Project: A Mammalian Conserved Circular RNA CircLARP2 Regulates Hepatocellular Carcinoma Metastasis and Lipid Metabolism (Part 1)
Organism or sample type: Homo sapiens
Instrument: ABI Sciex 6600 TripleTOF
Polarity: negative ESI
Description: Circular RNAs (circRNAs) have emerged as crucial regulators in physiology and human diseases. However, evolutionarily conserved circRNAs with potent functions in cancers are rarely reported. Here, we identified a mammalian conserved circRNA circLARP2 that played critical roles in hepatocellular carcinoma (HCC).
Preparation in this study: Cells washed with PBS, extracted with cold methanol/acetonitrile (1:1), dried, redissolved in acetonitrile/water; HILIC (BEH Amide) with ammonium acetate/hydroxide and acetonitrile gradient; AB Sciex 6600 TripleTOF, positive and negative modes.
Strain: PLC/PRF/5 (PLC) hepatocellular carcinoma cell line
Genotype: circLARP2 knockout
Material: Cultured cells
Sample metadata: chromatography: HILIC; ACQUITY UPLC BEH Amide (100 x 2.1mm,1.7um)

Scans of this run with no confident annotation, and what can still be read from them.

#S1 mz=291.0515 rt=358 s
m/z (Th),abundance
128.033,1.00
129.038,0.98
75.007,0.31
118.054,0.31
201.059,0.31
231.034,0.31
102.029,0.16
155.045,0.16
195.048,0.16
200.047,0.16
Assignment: Best ion formula, uncertain: C7H16O10P-. Another ion of the same compound would help confirm this. Much of the strong signal is not assigned to this ion. The spectrum may be mixed.

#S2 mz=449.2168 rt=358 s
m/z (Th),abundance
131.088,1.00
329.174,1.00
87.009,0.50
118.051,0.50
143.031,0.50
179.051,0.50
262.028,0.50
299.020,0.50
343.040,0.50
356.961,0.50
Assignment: Ion C18H31N4O9-, likely [M-H]- of C18H32N4O9; structure open. What was isolated is the M+2 isotope of that ion. The spectrum may be mixed.

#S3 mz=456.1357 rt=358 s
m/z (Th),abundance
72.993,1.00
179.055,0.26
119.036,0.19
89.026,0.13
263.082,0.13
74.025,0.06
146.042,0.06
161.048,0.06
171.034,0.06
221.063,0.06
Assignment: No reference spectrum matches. Formula candidates: C20H26NO9S- (score 0.26, explains 100%). Low-mass fragments fit 74.025 C2H4NO2-, 72.993 C2HO3-.

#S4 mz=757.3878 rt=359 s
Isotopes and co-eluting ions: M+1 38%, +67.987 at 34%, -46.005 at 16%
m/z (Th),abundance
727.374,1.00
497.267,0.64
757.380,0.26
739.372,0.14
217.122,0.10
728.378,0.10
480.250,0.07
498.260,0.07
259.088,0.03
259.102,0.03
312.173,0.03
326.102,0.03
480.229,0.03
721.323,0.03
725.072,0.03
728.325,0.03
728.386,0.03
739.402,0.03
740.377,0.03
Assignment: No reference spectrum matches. No confident formula. Losses from the precursor: H2O to 739.372, CH2O to 727.374.

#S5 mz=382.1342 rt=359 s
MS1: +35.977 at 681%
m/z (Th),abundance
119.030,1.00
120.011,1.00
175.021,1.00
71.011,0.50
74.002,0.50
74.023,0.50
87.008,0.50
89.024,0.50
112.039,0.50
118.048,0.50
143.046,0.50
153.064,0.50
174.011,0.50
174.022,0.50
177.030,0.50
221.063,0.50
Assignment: Best ion formula, uncertain: C14H24NO11-. A better scan would help confirm this.

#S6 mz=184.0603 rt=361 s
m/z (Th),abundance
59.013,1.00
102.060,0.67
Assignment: Best ion formula, uncertain: C6H11NNaO4-. Another ion of the same compound would help confirm this. The spectrum may be mixed.
Annotated peaks: 59.013: C2H3O2-

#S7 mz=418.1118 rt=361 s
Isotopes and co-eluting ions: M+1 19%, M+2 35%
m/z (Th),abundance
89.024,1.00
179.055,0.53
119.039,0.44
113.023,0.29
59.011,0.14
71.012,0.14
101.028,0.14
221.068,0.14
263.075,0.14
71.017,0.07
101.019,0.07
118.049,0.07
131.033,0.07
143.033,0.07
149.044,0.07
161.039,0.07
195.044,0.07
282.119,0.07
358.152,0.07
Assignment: Tentatively Gal.beta.1-4GlcNAc, CC(=O)NC1C(O)OC(CO)C(OC2OC(CO)C(O)C(O)C2O)C1O or a related isomer (C14H25NO11, [M+Cl]-).
Candidates for C14H25NO11 [M+Cl]-, with the chance of each: Gal.beta.1-4GlcNAc, CC(=O)NC1C(O)OC(CO)C(OC2OC(CO)C(O)C(O)C2O)C1O 56%; Glycan Lacto-N-biose, CC(=O)NC1C(O)OC(CO)C(O)C1OC1OC(CO)C(O)C(O)C1O 8%; beta-Galp-(1->6)-GlcNAcp, CC(=O)NC1C(O)OC(COC2OC(CO)C(O)C(O)C2O)C(O)C1O 6%; CC(=O)NC1C(O)OC(CO)C(OC2(CO)OC(CO)C(O)C2O)C1O 4%; CC(=O)C1(O)OC(CO)C(OC2OC(CO)C(O)C(O)C2O)C(O)C1N 4%; something else 22%
Annotated peaks: 89.024: C3H5O3-; 113.023: C5H5O3-; 179.055: C6H11O6-; 221.068: C8H13O7-; 263.075: C10H15O8-; 282.119: C10H20NO8-

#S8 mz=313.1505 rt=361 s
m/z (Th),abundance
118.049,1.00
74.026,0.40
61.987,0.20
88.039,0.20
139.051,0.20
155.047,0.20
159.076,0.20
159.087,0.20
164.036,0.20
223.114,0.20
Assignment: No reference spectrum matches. No confident formula. Low-mass fragments fit 88.039 C3H6NO2-, 74.026 C2H4NO2-. Possible markers: 74.026 (glycinate). The spectrum may be mixed.

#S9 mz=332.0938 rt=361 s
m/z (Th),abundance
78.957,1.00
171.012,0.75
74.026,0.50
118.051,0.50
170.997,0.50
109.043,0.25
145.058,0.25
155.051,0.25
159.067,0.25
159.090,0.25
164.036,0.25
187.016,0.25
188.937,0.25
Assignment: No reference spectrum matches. No confident formula. Low-mass fragments fit 118.051 C4H8NO3-, 74.026 C2H4NO2-. Possible markers: 74.026 (glycinate).

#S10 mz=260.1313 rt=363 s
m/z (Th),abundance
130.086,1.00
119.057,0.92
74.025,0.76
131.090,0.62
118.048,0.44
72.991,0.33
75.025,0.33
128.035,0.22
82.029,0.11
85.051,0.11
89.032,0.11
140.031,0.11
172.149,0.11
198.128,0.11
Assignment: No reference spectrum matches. Formula candidates: C15H18NO3- (score 0.48, explains 58%). Losses from the precursor: C5H7NO3 to 131.090. Low-mass fragments fit 74.025 C2H4NO2-. Possible markers: 74.025 (glycinate). The spectrum may be mixed.

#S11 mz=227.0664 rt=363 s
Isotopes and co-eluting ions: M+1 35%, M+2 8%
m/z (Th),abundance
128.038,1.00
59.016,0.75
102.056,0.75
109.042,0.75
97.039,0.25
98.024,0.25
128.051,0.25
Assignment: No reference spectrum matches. No confident formula. Losses from the precursor: C5H7NO3 to 98.024. Low-mass fragments fit 128.051 C9H6N-, 102.056 C4H8NO2-.

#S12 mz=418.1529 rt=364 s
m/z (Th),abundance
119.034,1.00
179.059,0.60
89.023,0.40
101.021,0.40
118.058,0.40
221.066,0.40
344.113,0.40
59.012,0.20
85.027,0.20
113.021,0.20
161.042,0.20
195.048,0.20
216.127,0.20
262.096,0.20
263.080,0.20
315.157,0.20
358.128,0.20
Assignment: Best ion formula, uncertain: C21H24NO8-.
Candidates for C20H23NO6 [M+HCOO]-, with the chance of each: OCC1OC(ON=CC(c2ccccc2)c2ccccc2)C(O)C(O)C1O 34%; something else 66%
Annotated peaks: 119.034: C4H7O4-; 221.066: C8H13O7-; 315.157: C19H23O4-; 344.113: C18H18NO6-; 358.128: C19H20NO6-

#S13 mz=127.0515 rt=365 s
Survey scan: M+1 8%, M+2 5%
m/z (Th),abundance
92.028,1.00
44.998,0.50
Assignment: The ion is C5H7N2O2-. A better scan would help confirm this. Much of the strong signal is not assigned to this ion.

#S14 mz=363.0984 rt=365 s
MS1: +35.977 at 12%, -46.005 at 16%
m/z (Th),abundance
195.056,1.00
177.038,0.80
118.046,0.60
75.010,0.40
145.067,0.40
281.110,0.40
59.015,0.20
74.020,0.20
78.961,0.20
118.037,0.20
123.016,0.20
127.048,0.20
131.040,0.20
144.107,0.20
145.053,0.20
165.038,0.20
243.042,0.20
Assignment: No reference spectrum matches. No confident formula. Low-mass fragments fit 75.010 C2H3O3-, 59.015 C2H3O2-.

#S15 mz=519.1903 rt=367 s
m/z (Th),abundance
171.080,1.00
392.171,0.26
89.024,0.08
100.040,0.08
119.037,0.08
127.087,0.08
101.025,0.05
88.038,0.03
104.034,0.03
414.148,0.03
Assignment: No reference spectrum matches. No confident formula. Low-mass fragments fit 100.040 C4H6NO2-, 89.024 C3H5O3-.

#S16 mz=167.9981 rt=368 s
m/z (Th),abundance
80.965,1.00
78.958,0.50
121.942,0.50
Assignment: Ion C3H6NO5S-, likely [M-H]- of C3H7NO5S; structure open. The spectrum may be mixed.
Candidates for C3H7NO5S [M-H]-, with the chance of each: cysteic acid, NC(CS(=O)(=O)O)C(=O)O 36%; something else 64%
Annotated peaks: 80.965: HO3S-
